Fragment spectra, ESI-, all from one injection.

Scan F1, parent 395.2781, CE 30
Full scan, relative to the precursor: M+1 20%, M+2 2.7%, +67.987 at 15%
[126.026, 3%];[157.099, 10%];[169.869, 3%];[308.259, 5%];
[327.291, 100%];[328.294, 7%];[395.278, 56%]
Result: Tentative composition C21H40NaO5-. This ion alone may not settle the call. RT 878 s.
Assigned peaks: 327.291: C20H39O3- loss of CHNaO2 | 395.278: precursor

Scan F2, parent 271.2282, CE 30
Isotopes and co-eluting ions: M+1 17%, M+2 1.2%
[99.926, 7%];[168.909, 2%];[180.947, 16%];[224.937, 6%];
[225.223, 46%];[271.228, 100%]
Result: Tentative composition C16H31O3-. The call may need more than this one scan. RT 889 s.
Assigned peaks: 225.223: C15H29O- loss of CH2O2 | 271.228: precursor

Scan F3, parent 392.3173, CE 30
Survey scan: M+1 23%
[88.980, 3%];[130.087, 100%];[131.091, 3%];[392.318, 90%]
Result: A weak lead: FA 18:2 amide of leucine, C24H43NO3, [M-H]-. RT 883 s.
Assigned peaks: 130.087: C6H12NO2- | 392.318: precursor

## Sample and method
Acquired on: Thermo Scientific Q Exactive Plus
MassIVE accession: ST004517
